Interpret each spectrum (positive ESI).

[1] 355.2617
93.069 ... 4 [C7H9+]
105.069 ... 5 [C8H9+]
107.086 ... 5 [C8H11+]
133.102 ... 8
145.101 ... 6 [C11H13+]
157.104 ... 4
159.117 ... 7 [C12H15+]
160.122 ... 4
161.134 ... 5
185.132 ... 6 [C14H17+]
213.163 ... 12 [C16H21+]
225.161 ... 5 [C17H21+]
241.196 ... 5 [C18H25+]
259.166 ... 4 [C17H23O2+]
263.190 ... 4
301.214 ... 5 [C20H29O2+]
319.237 ... 6
355.261 ... 100 [precursor]
Result: Best ion formula, uncertain: C24H35O2+. Elutes at 278 s.

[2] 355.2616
105.069 ... 4 [C8H9+]
109.100 ... 5 [C8H13+]
119.087 ... 5
133.100 ... 5 [C10H13+]
143.087 ... 4
145.098 ... 3
147.109 ... 4
159.116 ... 7 [C12H15+]
161.131 ... 4 [C12H17+]
183.113 ... 3
200.200 ... 3
213.162 ... 10 [C16H21+]
225.161 ... 3 [C17H21+]
227.177 ... 3 [C17H23+]
241.192 ... 6 [C18H25+]
337.252 ... 3 [C24H33O+]
353.245 ... 5
355.261 ... 100 [precursor]
Result: Best ion formula, uncertain: C24H35O2+. Elutes at 281 s.

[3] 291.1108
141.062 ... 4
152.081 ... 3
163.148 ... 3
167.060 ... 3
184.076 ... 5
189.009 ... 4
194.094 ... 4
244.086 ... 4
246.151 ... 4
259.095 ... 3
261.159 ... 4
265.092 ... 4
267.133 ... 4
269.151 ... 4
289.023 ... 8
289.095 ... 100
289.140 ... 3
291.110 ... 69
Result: Best ion formula, uncertain: C18H15N2O2+. A better scan would help confirm this. Elutes at 281 s.

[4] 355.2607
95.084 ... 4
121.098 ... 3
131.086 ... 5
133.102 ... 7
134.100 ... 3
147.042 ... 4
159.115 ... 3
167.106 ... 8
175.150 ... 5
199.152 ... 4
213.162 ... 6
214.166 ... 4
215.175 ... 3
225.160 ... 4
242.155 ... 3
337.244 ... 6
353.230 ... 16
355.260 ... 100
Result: Composition C24H35O2+; not identified further. A better scan would help confirm this. Elutes at 288 s.

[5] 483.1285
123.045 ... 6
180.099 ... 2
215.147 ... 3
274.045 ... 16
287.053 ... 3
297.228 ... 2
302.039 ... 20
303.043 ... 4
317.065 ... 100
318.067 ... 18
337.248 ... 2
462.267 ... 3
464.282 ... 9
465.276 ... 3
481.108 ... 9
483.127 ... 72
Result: Candidate ion formulas, none certain: C25H23O10+ (score 0.46, explains 66%). Elutes at 288 s.

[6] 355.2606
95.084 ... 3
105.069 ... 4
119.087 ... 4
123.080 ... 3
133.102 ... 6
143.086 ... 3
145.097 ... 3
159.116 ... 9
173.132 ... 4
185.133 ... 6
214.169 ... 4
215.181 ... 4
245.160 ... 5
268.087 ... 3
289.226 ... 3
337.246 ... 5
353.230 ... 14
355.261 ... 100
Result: Composition C24H35O2+; not identified further. A better scan would help confirm this. Elutes at 289 s.

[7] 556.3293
126.022 ... 11 [C2H8NO3S+]
163.145 ... 11
199.147 ... 13 [C15H19+]
251.177 ... 12 [C19H23+]
253.194 ... 18 [C19H25+]
377.281 ... 29 [C27H37O+]
395.291 ... 15
473.320 ... 15 [C29H45O5+]
502.295 ... 52 [C29H44NO4S+]
503.302 ... 18 [C26H47O7S+]
520.306 ... 100 [C29H46NO5S+]
521.310 ... 11
522.314 ... 16
531.224 ... 15
538.303 ... 13
553.341 ... 11
554.346 ... 12
556.332 ... 16 [precursor]
Result: Best ion formula, uncertain: C29H50NO7S+. Class: Steroids and steroid derivatives. Elutes at 289 s.

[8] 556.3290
199.149 ... 18
269.190 ... 21
283.199 ... 19
377.276 ... 21
395.294 ... 34
457.328 ... 59
474.327 ... 16 [C25H48NO5S+]
502.296 ... 31 [C29H44NO4S+]
520.311 ... 100 [C29H46NO5S+]
521.304 ... 27
522.323 ... 19
531.229 ... 24
538.325 ... 18
553.259 ... 21
553.314 ... 98
553.406 ... 15
554.323 ... 17
556.321 ... 19 [precursor]
Result: Best ion formula, uncertain: C29H50NO7S+. A better scan would help confirm this. Elutes at 291 s.

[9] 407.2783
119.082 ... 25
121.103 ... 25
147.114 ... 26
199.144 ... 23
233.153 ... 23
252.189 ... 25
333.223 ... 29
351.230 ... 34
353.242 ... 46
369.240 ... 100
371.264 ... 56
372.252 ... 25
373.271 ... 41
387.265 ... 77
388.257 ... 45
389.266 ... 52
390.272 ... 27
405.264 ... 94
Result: Mass differences fit H2O to 389.266, 3 H2O to 353.242. Elutes at 292 s.

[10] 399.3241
83.087 ... 15 [C6H11+]
131.083 ... 10 [C10H11+]
143.082 ... 13
151.147 ... 10 [C11H19+]
159.117 ... 17 [C12H15+]
161.133 ... 11 [C12H17+]
163.030 ... 10
199.147 ... 26 [C15H19+]
215.181 ... 13
227.182 ... 13
231.092 ... 12
255.211 ... 12 [C19H27+]
259.203 ... 10 [C18H27O+]
317.206 ... 10
363.307 ... 18
381.314 ... 100 [C27H41O+]
382.314 ... 24
399.325 ... 89 [precursor]
Result: Best ion formula, uncertain: C27H43O2+. Elutes at 295 s.
Possible structures for C27H44O3 [M+H-H2O]+ (probability): epoxy-7alpha-hydroxycholesterol, CC(CCC1OC1(C)C)C1CCC2C3C(O)C=C4CC(O)CCC4(C)C3CCC12C (0.20); Calcitriol, C=C1C(=CC=C2CCCC3(C)C2CCC3C(C)CCCC(C)(C)O)CC(O)CC1O (0.12); Secalciferol, C=C1CCC(O)CC1=CC=C1CCCC2(C)C1CCC2C(C)CCC(O)C(C)(C)O (0.04); something else (0.64)

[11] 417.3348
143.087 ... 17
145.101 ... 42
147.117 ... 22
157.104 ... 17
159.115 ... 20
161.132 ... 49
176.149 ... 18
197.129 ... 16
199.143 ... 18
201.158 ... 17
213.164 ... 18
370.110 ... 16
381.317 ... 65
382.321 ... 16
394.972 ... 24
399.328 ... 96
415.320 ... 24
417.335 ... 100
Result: Composition C27H45O3+; not identified further. Elutes at 295 s.

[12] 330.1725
87.027 ... 7 [C4H7S+]
122.029 ... 8
139.023 ... 8
141.127 ... 20 [C9H17O+]
149.133 ... 5
208.170 ... 46 [C13H22NO+]
209.153 ... 30 [C13H21O2+]
210.158 ... 9
225.130 ... 77 [C13H21OS+]
226.132 ... 10
226.182 ... 11
244.132 ... 10 [C15H18NO2+]
266.156 ... 7 [C15H24NOS+]
267.163 ... 7
270.152 ... 6 [C14H24NO2S+]
312.163 ... 22 [C16H26NO3S+]
313.162 ... 9
330.173 ... 100 [precursor]
Result: Likely formula C16H27NO4S ([M+H]+, ion C16H28NO4S+). Class: Carboxylic acids and derivatives. Elutes at 295 s.

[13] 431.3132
95.052 ... 10
109.098 ... 10
119.085 ... 11 [C9H11+]
157.103 ... 9
159.117 ... 9 [C12H15+]
189.159 ... 10
269.190 ... 12 [C19H25O+]
311.222 ... 10 [C18H31O4+]
355.263 ... 36 [C24H35O2+]
373.274 ... 50 [C24H37O3+]
374.278 ... 31
392.287 ... 10
395.290 ... 12 [C27H39O2+]
399.322 ... 20
413.302 ... 100 [C27H41O3+]
429.206 ... 19
429.249 ... 16
429.287 ... 32
Result: Best ion formula, uncertain: C27H43O4+. Elutes at 296 s.

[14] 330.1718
76.022 ... 8 [C2H6NS+]
122.027 ... 9 [C3H8NO2S+]
139.020 ... 9 [C7H7OS+]
141.125 ... 29 [C9H17O+]
155.089 ... 7 [C9H15S+]
208.169 ... 62 [C13H22NO+]
209.152 ... 34 [C13H21O2+]
225.129 ... 85 [C13H21OS+]
226.132 ... 19
226.179 ... 14 [C13H24NO2+]
244.134 ... 9
266.156 ... 11 [C15H24NOS+]
284.165 ... 9 [C15H26NO2S+]
311.294 ... 11
312.131 ... 8
312.163 ... 34 [C16H26NO3S+]
313.169 ... 10
330.172 ... 100 [precursor]
Result: Likely formula C16H27NO4S ([M+H]+, ion C16H28NO4S+). Class: Carboxylic acids and derivatives. Elutes at 298 s.

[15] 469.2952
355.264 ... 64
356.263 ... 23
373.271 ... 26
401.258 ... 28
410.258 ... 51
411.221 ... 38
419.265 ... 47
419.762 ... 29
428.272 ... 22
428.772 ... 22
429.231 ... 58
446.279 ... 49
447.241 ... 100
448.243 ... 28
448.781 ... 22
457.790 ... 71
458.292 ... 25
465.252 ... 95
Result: No confident match or formula. Elutes at 299 s.

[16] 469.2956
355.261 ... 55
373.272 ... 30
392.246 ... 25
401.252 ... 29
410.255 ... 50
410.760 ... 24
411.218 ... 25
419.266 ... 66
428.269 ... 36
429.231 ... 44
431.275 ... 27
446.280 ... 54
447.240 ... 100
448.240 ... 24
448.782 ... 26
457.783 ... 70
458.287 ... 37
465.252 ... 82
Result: Best ion formula, uncertain: C29H41O5+. This ion alone may not settle the call. Some main peaks are unassigned, so the spectrum may be mixed. Elutes at 299 s.

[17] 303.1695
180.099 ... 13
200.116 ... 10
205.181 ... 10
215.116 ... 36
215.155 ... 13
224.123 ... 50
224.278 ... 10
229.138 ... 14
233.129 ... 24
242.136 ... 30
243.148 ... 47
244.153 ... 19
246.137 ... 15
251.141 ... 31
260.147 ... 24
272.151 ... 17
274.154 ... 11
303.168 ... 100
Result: Best ion formula, uncertain: C17H23N2O3+. A better scan would help confirm this. Elutes at 300 s.

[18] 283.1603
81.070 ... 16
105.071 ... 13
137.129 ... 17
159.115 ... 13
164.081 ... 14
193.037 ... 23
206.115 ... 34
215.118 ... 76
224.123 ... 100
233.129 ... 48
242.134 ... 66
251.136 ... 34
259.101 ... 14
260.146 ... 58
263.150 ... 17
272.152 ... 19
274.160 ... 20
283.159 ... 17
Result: Best ion formula, uncertain: C12H24N2NaO4+. A better scan would help confirm this. Some main peaks are unassigned, so the spectrum may be mixed. Elutes at 301 s.

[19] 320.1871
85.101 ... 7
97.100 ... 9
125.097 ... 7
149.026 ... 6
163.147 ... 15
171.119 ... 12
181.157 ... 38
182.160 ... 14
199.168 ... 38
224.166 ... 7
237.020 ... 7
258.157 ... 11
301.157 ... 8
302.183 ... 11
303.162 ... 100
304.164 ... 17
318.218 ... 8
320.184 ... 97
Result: Small ions: 97.100 C7H13+, 85.101 C6H13+. Candidate ion formulas, none certain: C15H30NO4S+ (score 0.29, explains 59%). Elutes at 302 s.

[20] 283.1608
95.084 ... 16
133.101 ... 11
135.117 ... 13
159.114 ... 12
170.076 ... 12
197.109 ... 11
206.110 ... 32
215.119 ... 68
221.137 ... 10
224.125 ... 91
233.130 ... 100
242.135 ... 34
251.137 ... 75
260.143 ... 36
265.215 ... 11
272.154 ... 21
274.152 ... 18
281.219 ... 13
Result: Best ion formula, uncertain: C12H24N2NaO4+. A better scan would help confirm this. Some main peaks are unassigned, so the spectrum may be mixed. Elutes at 303 s.

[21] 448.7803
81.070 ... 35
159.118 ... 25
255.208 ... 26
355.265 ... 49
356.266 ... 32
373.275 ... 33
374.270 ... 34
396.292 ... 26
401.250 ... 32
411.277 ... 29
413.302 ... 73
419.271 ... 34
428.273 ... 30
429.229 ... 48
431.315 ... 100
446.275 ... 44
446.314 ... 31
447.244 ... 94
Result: Small ions: 81.070 C6H9+. Elutes at 304 s.

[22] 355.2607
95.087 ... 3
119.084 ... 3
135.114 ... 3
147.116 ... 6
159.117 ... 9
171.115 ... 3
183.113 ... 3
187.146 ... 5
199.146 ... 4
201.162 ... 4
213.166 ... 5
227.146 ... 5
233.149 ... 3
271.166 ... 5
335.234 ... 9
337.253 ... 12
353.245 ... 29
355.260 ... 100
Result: Best ion formula, uncertain: C24H35O2+. Possibly formed in the source. Elutes at 304 s.

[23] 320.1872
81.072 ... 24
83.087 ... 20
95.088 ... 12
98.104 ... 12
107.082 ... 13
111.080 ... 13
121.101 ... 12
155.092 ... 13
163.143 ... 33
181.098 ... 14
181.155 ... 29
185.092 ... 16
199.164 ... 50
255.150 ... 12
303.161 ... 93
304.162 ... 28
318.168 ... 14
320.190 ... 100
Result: Best ion formula, uncertain: C15H30NO4S+. A better scan would help confirm this. Elutes at 305 s.

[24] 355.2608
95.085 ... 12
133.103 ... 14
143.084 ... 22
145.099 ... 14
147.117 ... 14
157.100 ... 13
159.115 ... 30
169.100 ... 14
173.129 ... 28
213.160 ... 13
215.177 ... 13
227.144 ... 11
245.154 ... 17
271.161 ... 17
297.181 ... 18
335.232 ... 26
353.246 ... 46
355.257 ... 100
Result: Unassigned. Elutes at 306 s.

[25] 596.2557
126.018 ... 20 [C5H4NO3+]
147.041 ... 13
173.131 ... 13 [C13H17+]
185.133 ... 13 [C14H17+]
200.154 ... 16
211.142 ... 14
227.172 ... 11
299.140 ... 23 [C22H19O+]
337.245 ... 31
344.172 ... 12
462.266 ... 100
463.272 ... 46 [C23H43O7S+]
464.282 ... 12
480.273 ... 56
481.279 ... 15
498.290 ... 42 [C26H44NO6S+]
499.291 ... 16
594.331 ... 24
Result: Likely formula C26H45NO10S2 ([M+H]+, ion C26H46NO10S2+). Class: Steroids and steroid derivatives. Elutes at 307 s.
Possible structures for C26H45NO10S2 [M+H]+ (probability): 3-Sulfocholyltaurine, CC(CCC(=O)NCCS(=O)(=O)O)C1CCC2C3C(O)CC4CC(OS(=O)(=O)O)CCC4(C)C3CC(O)C12C (0.16); CC(CCC(=O)NCCS(=O)(=O)O)C1CCC2C3C(OS(=O)(=O)O)CC4CC(O)CCC4(C)C3CC(O)C12C (0.06); something else (0.78)

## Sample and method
Organism: Mus musculus
MS platform: maXis
Preparation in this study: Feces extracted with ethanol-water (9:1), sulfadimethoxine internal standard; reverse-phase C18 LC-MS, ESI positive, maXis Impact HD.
Antibiotics: none
Time: 5 months
Method: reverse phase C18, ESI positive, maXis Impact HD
Treatment: high-fat diet
Material: feces
Health: FVB, NASH driven HCC
Extract: ethanol-water (9:1)
Strain: FVB
Title: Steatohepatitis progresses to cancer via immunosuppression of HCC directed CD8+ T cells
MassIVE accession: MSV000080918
